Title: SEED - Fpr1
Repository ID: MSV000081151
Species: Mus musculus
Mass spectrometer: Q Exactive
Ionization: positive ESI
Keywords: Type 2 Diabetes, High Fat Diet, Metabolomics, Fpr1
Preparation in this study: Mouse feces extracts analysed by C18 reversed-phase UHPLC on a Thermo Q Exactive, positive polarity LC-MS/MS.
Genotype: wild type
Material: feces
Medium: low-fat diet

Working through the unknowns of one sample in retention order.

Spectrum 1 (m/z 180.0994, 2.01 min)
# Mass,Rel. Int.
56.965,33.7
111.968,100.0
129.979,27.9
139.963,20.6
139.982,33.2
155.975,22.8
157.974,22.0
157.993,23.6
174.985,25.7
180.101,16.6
Composition C8H15NNaO2+; not identified further. Another ion of the same compound would help confirm this. Some main peaks are unassigned, so the spectrum may be mixed.

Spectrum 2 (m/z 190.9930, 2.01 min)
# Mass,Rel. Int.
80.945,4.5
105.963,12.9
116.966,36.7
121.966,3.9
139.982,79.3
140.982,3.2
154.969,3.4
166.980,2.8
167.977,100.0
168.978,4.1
Likely inorganic or metal-containing ion. Confidence 0.80.

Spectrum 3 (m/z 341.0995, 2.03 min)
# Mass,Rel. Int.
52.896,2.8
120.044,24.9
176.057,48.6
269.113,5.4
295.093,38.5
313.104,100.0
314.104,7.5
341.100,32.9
Tentatively Nc1nc2ncc(CN(C=O)c3ccc(C(=O)O)cc3)nc2c(=O)[nH]1 (C15H12N6O4, [M+H]+). Confidence 0.55.
Possible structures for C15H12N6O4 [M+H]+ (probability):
Nc1nc2ncc(CN(C=O)c3ccc(C(=O)O)cc3)nc2c(=O)[nH]1, p=0.55
Nc1nc2ncc(CNc3ccc(C(=O)C(=O)O)cc3)nc2c(=O)[nH]1, p=0.05
something else, p=0.40
Assigned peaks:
341.100: precursor
313.104: C14H13N6O3+ loss of CO
295.093: C14H11N6O2+ loss of CH2O2
176.057: C7H6N5O+
120.044: C7H6NO+

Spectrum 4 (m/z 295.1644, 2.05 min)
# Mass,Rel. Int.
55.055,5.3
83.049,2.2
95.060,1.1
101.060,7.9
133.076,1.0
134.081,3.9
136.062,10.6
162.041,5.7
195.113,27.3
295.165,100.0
[M+H]+ of C15H22N2O4; a weak lead is H-Tyr-Leu-OH, CC(C)CC(NC(=O)C(N)Cc1ccc(O)cc1)C(=O)O or something close to it. A better scan would help confirm this. Confidence 0.57.
Possible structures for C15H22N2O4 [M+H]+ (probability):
H-Tyr-Ile-OH, CCC(C)C(NC(=O)C(N)Cc1ccc(O)cc1)C(=O)O, p=0.07
H-Tyr-Leu-OH, CC(C)CC(NC(=O)C(N)Cc1ccc(O)cc1)C(=O)O, p=0.06
something else, p=0.87
Assigned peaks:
295.165: precursor
195.113: C10H15N2O2+
134.081: C5H12NO3+
101.060: C5H9O2+
95.060: C5H7N2+
83.049: C5H7O+
55.055: C4H7+

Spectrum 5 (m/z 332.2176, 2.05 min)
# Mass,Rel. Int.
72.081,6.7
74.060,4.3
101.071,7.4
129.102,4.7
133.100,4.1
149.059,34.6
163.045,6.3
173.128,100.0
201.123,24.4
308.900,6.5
Ion C15H30N3O5+, likely [M+H]+ of C15H29N3O5; structure open. Confidence 0.96.
Possible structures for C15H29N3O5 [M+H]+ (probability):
Thr-Val-Leu, CC(C)CC(NC(=O)C(NC(=O)C(N)C(C)O)C(C)C)C(=O)O, p=0.21
Thr-Val-Ile, CCC(C)C(NC(=O)C(NC(=O)C(N)C(C)O)C(C)C)C(=O)O, p=0.09
something else, p=0.70
Assigned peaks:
201.123: C9H17N2O3+
173.128: C8H17N2O2+
149.059: C9H9O2+
129.102: C6H13N2O+
101.071: C4H9N2O+
74.060: C3H8NO+
72.081: C4H10N+

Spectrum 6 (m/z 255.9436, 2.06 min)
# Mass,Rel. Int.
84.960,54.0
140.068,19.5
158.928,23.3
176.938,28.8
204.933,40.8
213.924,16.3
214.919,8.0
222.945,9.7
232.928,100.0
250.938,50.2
Likely inorganic or metal-containing ion. Confidence 0.80.

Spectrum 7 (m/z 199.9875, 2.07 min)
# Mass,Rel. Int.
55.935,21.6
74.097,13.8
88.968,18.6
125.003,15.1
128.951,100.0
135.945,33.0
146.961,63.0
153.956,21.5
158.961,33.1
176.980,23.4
Likely inorganic or metal-containing ion. Confidence 0.80.

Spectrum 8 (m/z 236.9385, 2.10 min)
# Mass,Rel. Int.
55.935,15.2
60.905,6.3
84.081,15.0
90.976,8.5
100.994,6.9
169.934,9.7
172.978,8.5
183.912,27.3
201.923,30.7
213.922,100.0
Likely inorganic or metal-containing ion. Confidence 0.80.

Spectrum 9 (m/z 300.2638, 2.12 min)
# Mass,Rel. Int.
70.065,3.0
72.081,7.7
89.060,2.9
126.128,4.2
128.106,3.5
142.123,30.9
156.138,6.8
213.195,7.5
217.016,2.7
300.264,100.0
Ranked ion formulas (unconfirmed): C16H34N3O2+ (76% of fragment height). Top candidate: [M+H]+ of C16H33N3O2. If C16H34N3O2+: assigned ions: 213.195 C12H25N2O+, 156.138 C9H18NO+, 142.123 C8H16NO+, 128.106 C7H14NO+, 126.128 C8H16N+, 72.081 C4H10N+, 70.065 C4H8N+.

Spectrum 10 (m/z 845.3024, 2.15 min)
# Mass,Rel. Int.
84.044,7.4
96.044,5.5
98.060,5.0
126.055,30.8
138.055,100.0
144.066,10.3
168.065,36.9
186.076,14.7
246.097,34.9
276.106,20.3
Best ion formula, uncertain: C33H53N2O23+. Likely class: Organooxygen compounds. Confidence 0.60.
Assigned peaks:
276.106: C11H18NO7+
246.097: C10H16NO6+
186.076: C8H12NO4+
168.065: C8H10NO3+
144.066: C6H10NO3+
138.055: C7H8NO2+
126.055: C6H8NO2+
98.060: C5H8NO+
96.044: C5H6NO+
84.044: C4H6NO+

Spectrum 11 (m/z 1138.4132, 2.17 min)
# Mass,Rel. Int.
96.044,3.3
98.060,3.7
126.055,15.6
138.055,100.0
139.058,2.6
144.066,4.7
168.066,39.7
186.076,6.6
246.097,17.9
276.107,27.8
By mass alone: 168.066 C8H10NO3+, 138.055 C7H8NO2+, 126.055 C6H8NO2+.

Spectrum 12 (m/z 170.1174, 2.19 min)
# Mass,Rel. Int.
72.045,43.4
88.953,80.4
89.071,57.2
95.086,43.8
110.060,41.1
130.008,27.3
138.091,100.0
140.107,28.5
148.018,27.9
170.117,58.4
Best ion formula, uncertain: C9H16NO2+. Confidence 0.77.
Assigned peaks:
170.117: precursor
140.107: C8H14NO+ loss of CH2O
138.091: C8H12NO+ loss of CH4O
110.060: C6H8NO+ loss of C3H8O
95.086: C7H11+ loss of C2H5NO2
72.045: C3H6NO+ loss of C6H10O

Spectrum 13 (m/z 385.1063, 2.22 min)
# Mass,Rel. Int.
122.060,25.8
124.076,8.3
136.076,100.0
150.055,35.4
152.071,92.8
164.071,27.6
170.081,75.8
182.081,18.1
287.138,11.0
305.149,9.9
Ranked ion formulas (unconfirmed): C16H21N2O7S+ (95% of fragment height). Top candidate: [M+H]+ of C16H20N2O7S. If C16H21N2O7S+: main product ions: 305.149 C16H21N2O4+, 287.138 C16H19N2O3+, 182.081 C9H12NO3+, 170.081 C8H12NO3+, 164.071 C9H10NO2+, 152.071 C8H10NO2+, 150.055 C8H8NO2+, 136.076 C8H10NO+, 124.076 C7H10NO+, 122.060 C7H8NO+.

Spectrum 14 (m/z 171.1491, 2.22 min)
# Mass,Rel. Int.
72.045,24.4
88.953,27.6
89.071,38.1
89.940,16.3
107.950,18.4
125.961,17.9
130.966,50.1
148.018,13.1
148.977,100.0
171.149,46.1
Best ion formula, uncertain: C9H19N2O+. Some main peaks are unassigned, so the spectrum may be mixed.

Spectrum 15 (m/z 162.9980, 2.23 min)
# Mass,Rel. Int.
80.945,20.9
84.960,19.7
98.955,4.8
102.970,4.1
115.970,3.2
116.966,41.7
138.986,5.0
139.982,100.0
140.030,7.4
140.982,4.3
Likely inorganic or metal-containing ion. Confidence 0.80.

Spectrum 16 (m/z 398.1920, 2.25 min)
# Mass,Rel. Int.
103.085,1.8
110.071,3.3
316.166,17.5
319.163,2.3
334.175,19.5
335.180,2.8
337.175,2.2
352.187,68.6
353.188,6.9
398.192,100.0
Best ion formula, uncertain: C18H28N3O7+. A better scan would help confirm this. Confidence 0.71.
Assigned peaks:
398.192: precursor
352.187: C17H26N3O5+ loss of CH2O2
334.175: C17H24N3O4+ loss of CH2O2 + H2O
316.166: C17H22N3O3+ loss of CH6O4
110.071: C5H8N3+

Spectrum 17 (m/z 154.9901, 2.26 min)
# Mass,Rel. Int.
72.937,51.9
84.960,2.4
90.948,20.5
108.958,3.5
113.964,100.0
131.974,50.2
Likely inorganic or metal-containing ion. Confidence 0.80.

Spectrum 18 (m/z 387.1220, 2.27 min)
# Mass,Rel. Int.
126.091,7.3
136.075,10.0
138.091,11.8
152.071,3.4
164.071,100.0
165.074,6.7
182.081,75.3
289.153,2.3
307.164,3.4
Ranked ion formulas (unconfirmed): C16H23N2O7S+ (97% of fragment height). Top candidate: [M+H]+ of C16H22N2O7S. If C16H23N2O7S+: main product ions: 182.081 C9H12NO3+, 164.071 C9H10NO2+, 138.091 C8H12NO+, 136.075 C8H10NO+, 126.091 C7H12NO+.

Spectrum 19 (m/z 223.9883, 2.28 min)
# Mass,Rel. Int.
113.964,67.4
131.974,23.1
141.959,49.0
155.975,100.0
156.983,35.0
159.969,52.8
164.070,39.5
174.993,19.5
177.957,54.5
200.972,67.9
Likely inorganic or metal-containing ion. Confidence 0.80.

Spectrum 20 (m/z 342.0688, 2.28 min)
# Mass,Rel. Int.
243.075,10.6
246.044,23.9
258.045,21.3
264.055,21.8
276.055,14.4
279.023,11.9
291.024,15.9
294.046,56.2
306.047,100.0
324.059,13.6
Losses from the precursor: H2O to 324.059, 2 H2O to 306.047.

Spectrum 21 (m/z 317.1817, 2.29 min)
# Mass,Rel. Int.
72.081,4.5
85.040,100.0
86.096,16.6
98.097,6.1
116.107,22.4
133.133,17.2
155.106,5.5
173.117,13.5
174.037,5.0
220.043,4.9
Ranked ion formulas (unconfirmed): C13H25N4O5+ (76% of fragment height). Top candidate: [M+H]+ of C13H24N4O5. If C13H25N4O5+: assigned ions: 173.117 C9H17O3+, 155.106 C9H15O2+, 133.133 C6H17N2O+, 116.107 C6H14NO+, 98.097 C6H12N+, 86.096 C5H12N+, 85.040 C3H5N2O+, 72.081 C4H10N+.

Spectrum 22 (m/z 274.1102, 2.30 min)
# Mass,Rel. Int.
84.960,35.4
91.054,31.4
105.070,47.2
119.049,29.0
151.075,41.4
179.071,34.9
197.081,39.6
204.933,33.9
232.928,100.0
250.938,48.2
By mass alone: 105.070 C8H9+, 91.054 C7H7+. Commonly read as 91.054 (benzyl or tropylium), though other structures fit.

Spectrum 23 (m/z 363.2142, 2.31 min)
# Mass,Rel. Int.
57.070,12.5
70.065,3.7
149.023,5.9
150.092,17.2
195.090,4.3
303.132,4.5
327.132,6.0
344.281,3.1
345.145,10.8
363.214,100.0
By mass alone: 150.092 C9H12NO+, 70.065 C4H8N+, 57.070 C4H9+. Commonly read as 70.065 (proline immonium), though other structures fit.

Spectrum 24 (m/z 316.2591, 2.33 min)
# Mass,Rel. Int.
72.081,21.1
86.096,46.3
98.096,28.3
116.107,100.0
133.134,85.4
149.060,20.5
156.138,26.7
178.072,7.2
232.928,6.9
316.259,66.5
Ion C16H34N3O3+, likely [M+H]+ of C16H33N3O3; structure open. Likely class: Carboxylic acids and derivatives. A better scan would help confirm this. Confidence 0.79.
Assigned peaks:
316.259: precursor
156.138: C9H18NO+
149.060: C9H9O2+
133.134: C6H17N2O+
116.107: C6H14NO+
98.096: C6H12N+
86.096: C5H12N+
72.081: C4H10N+

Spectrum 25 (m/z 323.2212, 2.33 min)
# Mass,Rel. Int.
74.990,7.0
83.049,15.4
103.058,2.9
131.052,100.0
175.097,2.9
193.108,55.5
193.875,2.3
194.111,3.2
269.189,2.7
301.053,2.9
Best ion formula, uncertain: C19H31O4+. Another ion of the same compound would help confirm this. Some main peaks are unassigned, so the spectrum may be mixed.

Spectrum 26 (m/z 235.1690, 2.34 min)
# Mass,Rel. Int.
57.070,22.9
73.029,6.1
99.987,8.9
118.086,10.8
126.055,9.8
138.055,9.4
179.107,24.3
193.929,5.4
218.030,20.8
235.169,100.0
[M+H]+ of C15H22O2; a weak lead is 3,5-Ditert-butyl-4-hydroxybenzaldehyde, CC(C)(C)c1cc(C=O)cc(C(C)(C)C)c1O or something close to it.

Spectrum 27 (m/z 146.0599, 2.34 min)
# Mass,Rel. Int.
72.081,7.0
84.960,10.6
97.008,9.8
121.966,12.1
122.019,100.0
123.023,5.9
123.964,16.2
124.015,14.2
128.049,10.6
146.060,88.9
Best ion formula, uncertain: C9H8NO+. Some main peaks are unassigned, so the spectrum may be mixed.

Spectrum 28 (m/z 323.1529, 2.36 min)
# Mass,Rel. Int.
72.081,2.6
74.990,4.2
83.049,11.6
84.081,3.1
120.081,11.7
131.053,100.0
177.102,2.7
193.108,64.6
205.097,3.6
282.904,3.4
Ranked ion formulas (unconfirmed): C15H23N4O2S+ (87% of fragment height). By mass alone: 120.081 C8H10N+, 83.049 C5H7O+.

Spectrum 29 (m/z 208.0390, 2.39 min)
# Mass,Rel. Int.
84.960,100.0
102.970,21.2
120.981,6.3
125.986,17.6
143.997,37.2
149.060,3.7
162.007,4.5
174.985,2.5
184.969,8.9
Probably not a sample metabolite as such: calcium adduct ion, CaC7H10N3O2+. Confidence 0.80.

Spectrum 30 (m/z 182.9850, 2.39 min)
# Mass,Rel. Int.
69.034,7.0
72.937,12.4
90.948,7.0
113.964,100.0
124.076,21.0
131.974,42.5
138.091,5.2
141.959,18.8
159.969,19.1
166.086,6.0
Likely inorganic or metal-containing ion. Confidence 0.80.

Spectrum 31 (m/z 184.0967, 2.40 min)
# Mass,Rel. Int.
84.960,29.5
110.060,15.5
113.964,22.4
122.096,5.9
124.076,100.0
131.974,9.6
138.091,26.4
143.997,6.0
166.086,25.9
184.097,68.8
Ion C9H14NO3+, likely [M+H]+ of C9H13NO3; structure open. Confidence 0.89.
Possible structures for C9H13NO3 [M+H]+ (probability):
CC1(C)OC(=O)C2C(=O)NCCC21, p=0.07
O=C(O)CC12CCCN1C(=O)CC2 (in silico), p=0.04
something else, p=0.89
Assigned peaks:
184.097: precursor
166.086: C9H12NO2+ loss of H2O
138.091: C8H12NO+ loss of CH2O2
124.076: C7H10NO+ loss of C2H4O2
122.096: C8H12N+ loss of CH2O3
110.060: C6H8NO+ loss of C3H6O2

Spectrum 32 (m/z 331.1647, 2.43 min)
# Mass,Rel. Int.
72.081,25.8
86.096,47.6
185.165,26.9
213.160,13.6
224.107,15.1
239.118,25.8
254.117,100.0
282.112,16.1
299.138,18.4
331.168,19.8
Ranked ion formulas (unconfirmed): C18H23N2O4+ (82% of fragment height). Top candidate: [M+H]+ of C18H22N2O4. If C18H23N2O4+: assigned ions: 299.138 C17H19N2O3+, 282.112 C17H16NO3+, 254.117 C16H16NO2+, 239.118 C15H15N2O+, 224.107 C15H14NO+, 86.096 C5H12N+, 72.081 C4H10N+. Losses from the precursor: CH4O to 299.138.

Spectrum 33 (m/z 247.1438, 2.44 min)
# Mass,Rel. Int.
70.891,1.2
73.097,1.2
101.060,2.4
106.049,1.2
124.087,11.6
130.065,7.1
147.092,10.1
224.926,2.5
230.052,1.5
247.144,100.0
Composition C14H19N2O2+; not identified further. A better scan would help confirm this. Confidence 0.96.
Assigned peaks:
247.144: precursor
147.092: C9H11N2+
130.065: C9H8N+
101.060: C5H9O2+

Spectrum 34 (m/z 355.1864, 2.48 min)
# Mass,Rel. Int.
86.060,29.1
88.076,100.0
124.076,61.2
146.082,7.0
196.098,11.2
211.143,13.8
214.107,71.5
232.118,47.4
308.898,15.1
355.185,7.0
Ranked ion formulas (unconfirmed): C17H27N2O6+ (84% of fragment height). If C17H27N2O6+: fragments: 232.118 C10H18NO5+, 214.107 C10H16NO4+, 211.143 C11H19N2O2+, 196.098 C10H14NO3+, 146.082 C6H12NO3+, 124.076 C7H10NO+, 88.076 C4H10NO+, 86.060 C4H8NO+.
